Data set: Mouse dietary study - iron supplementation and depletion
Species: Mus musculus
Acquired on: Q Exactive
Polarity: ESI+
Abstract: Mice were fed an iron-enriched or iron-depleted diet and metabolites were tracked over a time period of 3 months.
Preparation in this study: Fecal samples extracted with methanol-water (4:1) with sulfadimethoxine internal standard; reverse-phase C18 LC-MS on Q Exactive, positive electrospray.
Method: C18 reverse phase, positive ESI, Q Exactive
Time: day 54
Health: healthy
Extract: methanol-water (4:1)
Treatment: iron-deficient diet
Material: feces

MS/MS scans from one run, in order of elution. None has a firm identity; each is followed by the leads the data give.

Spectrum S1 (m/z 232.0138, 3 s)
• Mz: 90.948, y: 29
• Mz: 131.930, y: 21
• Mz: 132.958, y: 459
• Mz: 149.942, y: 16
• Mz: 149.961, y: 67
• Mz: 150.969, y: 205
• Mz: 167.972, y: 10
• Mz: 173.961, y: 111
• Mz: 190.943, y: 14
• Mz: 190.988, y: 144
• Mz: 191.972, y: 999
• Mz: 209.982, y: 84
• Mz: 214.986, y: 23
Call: Reads as inorganic or metal-containing ion.

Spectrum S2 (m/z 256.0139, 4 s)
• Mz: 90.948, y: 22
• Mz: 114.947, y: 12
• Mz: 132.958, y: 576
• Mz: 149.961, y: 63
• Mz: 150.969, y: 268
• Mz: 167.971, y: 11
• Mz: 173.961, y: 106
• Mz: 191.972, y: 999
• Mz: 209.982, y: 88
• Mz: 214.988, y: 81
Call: Reads as inorganic or metal-containing ion.

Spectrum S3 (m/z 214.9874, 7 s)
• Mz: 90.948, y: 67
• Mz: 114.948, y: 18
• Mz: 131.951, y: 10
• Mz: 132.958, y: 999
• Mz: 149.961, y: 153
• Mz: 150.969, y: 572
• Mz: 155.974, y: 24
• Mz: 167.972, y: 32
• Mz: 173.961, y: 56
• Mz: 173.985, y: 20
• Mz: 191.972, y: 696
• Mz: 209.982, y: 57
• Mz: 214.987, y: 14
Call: Reads as inorganic or metal-containing ion.

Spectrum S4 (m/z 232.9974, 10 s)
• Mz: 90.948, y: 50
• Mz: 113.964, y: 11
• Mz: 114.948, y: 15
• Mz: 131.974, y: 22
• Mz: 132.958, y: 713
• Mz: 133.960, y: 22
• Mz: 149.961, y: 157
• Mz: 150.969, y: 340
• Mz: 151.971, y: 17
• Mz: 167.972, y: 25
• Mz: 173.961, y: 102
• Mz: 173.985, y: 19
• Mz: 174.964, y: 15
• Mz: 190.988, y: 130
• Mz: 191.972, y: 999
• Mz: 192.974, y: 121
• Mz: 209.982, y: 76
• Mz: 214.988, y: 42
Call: Reads as inorganic or metal-containing ion.

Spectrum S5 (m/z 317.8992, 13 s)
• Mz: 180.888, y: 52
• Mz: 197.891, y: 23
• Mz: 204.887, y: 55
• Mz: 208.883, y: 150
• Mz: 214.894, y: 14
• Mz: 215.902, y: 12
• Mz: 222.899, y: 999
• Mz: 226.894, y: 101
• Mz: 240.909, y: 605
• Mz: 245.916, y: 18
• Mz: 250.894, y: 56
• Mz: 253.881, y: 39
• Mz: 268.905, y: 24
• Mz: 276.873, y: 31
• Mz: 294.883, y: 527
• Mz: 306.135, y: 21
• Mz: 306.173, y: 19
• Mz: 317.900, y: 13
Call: Reads as inorganic or metal-containing ion.

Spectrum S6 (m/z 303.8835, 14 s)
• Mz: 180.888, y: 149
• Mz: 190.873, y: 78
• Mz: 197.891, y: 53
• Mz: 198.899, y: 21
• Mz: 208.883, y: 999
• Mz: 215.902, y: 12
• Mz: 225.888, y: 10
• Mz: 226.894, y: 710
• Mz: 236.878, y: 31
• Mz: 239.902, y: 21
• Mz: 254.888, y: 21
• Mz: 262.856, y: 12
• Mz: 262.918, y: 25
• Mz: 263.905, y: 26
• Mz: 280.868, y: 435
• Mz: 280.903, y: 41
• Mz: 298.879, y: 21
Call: Reads as inorganic or metal-containing ion.

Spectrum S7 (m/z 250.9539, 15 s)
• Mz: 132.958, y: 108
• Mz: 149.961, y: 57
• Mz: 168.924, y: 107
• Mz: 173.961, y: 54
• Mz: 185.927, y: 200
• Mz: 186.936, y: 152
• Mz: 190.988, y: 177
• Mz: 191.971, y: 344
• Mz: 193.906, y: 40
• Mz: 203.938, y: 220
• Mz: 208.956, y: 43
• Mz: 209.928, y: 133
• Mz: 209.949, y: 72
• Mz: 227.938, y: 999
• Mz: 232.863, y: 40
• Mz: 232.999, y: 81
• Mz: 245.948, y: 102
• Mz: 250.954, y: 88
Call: Reads as inorganic or metal-containing ion.

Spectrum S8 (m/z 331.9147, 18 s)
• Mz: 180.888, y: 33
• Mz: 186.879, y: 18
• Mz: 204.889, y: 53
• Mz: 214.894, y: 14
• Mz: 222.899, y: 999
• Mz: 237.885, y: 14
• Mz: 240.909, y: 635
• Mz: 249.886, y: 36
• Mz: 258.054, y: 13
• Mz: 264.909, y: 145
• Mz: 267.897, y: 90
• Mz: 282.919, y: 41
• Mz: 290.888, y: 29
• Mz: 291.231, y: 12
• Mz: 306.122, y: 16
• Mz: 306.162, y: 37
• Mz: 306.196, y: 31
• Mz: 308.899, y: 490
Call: Reads as inorganic or metal-containing ion.

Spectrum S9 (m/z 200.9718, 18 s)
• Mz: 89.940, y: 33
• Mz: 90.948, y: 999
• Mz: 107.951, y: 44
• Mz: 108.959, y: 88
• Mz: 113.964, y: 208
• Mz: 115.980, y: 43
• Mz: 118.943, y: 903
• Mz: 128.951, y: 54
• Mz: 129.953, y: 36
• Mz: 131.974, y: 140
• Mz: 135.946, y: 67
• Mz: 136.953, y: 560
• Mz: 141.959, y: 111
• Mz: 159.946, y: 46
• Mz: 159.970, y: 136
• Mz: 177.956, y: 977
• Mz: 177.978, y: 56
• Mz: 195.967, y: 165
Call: Reads as inorganic or metal-containing ion.

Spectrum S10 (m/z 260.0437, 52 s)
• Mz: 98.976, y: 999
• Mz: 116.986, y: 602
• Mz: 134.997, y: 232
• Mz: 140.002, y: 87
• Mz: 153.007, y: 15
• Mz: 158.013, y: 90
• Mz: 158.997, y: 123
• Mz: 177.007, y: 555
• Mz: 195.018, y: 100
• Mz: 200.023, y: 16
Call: Likely calcium adduct ion: CaC8H14NO6+.

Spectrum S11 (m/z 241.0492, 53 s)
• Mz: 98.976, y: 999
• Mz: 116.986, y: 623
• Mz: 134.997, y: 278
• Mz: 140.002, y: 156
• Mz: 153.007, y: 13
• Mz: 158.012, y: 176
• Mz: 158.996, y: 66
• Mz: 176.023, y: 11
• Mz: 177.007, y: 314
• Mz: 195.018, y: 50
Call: Likely calcium adduct ion: CaC8H13N2O4+.

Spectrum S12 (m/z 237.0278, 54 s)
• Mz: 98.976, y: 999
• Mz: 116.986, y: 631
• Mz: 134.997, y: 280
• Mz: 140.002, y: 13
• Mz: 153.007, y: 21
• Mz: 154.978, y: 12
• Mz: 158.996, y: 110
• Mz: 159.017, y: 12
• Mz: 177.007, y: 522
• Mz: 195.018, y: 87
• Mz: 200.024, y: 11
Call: Likely calcium adduct ion: CaC7H12NO4Na+.

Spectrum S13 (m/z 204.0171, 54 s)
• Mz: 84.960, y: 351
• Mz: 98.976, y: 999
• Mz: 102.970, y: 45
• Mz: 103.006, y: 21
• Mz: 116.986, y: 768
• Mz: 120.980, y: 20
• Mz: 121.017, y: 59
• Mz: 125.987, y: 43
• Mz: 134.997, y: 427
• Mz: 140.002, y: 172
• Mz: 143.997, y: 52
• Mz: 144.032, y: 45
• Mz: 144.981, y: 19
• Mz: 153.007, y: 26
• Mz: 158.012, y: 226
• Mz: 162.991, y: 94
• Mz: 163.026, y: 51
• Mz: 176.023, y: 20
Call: Likely calcium adduct ion: CaC5H10NO5+.

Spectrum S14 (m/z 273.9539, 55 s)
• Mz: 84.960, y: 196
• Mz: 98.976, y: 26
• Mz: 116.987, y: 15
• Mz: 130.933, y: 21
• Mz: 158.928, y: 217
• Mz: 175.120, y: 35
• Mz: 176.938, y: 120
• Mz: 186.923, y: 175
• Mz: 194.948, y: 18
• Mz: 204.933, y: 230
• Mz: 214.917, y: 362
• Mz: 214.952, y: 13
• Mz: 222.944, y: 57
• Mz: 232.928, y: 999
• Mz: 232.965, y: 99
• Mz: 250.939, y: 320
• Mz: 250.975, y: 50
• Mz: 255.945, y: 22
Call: Reads as inorganic or metal-containing ion.

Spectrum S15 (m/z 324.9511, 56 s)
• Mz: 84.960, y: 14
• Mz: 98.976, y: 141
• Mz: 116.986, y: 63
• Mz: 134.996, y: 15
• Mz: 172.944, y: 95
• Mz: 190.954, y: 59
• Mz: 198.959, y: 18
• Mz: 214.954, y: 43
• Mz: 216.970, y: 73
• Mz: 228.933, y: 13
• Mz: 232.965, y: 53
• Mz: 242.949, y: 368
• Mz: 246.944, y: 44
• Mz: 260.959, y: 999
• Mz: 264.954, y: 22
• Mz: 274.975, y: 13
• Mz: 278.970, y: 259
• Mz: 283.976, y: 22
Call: Reads as inorganic or metal-containing ion.

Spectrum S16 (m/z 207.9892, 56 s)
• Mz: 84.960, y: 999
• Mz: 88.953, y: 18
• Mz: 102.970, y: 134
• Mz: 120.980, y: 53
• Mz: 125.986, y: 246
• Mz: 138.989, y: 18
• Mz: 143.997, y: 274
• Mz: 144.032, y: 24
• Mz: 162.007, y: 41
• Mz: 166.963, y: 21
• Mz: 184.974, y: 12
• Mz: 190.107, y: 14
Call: Reads as inorganic or metal-containing ion.

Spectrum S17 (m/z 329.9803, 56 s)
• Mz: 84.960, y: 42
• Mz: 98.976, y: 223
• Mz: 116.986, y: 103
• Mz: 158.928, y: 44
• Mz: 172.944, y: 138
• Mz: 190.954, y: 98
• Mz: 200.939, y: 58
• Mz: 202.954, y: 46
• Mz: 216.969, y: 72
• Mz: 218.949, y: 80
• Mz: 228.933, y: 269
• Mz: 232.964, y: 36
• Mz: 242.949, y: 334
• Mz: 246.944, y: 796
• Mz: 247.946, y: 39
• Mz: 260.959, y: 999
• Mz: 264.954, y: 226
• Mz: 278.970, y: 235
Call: Reads as inorganic or metal-containing ion.

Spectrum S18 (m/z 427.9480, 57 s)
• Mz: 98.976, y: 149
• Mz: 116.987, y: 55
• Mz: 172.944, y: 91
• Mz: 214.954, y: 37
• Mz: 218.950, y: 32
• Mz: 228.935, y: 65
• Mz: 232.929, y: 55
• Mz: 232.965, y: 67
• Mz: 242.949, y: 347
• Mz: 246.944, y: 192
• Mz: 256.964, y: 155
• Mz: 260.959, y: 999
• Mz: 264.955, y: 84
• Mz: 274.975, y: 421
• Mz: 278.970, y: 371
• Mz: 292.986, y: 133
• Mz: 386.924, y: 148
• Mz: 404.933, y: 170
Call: Reads as inorganic or metal-containing ion.

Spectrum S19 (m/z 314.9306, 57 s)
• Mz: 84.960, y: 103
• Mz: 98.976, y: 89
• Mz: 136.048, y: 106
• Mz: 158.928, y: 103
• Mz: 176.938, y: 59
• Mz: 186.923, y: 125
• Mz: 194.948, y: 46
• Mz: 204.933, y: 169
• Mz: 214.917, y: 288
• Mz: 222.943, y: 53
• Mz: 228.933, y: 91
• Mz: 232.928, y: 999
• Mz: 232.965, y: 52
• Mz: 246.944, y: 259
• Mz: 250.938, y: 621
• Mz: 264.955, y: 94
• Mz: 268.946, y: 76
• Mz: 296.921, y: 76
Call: Reads as inorganic or metal-containing ion.

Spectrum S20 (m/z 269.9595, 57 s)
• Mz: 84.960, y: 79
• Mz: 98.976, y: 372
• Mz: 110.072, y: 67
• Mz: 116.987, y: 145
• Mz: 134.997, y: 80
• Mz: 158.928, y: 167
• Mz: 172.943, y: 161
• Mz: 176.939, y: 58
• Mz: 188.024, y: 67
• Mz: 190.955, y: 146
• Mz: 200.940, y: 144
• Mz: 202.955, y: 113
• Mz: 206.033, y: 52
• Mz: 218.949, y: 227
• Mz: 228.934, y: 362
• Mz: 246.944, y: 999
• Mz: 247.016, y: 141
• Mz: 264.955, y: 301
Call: Reads as inorganic or metal-containing ion.

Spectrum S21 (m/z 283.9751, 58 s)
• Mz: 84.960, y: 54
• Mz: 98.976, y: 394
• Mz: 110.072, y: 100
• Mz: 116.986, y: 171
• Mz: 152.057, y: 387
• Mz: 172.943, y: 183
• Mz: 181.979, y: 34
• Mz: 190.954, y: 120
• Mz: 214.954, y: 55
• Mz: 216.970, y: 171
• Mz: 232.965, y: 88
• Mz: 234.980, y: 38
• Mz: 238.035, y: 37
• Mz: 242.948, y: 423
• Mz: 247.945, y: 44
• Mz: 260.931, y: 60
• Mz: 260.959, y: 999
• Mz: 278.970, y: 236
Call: Reads as inorganic or metal-containing ion.

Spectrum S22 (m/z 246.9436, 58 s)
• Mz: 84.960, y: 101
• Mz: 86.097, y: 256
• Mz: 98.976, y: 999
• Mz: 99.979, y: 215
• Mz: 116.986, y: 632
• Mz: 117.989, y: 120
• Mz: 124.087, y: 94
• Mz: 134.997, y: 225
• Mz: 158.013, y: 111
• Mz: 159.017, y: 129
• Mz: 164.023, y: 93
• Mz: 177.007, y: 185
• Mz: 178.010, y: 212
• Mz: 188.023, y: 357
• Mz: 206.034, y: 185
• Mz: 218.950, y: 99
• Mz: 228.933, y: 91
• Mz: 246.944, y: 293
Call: Unknown.

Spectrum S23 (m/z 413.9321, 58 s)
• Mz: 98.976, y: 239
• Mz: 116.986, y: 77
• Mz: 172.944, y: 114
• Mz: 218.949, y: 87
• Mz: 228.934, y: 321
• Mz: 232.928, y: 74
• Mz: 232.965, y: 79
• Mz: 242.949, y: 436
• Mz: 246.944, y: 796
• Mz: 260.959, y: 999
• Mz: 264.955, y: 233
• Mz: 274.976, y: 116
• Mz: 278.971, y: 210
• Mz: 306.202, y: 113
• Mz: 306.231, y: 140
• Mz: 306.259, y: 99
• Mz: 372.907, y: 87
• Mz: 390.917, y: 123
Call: Reads as inorganic or metal-containing ion.

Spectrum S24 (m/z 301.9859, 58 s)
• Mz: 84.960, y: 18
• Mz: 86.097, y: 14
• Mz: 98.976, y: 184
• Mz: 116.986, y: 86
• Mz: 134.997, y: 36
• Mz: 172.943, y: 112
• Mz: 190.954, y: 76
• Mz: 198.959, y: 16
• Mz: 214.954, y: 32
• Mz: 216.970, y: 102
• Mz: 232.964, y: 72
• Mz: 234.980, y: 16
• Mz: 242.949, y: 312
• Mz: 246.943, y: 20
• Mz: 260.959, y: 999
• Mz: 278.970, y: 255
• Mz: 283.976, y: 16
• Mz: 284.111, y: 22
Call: Reads as inorganic or metal-containing ion.

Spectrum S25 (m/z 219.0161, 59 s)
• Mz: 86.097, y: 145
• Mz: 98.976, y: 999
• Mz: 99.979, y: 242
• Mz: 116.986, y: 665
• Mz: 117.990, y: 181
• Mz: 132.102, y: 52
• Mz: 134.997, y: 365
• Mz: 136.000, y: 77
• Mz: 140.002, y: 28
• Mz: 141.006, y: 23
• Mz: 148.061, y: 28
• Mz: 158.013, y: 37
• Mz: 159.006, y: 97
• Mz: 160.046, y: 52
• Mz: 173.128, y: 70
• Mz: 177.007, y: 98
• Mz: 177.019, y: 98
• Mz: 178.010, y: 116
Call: Unassigned.
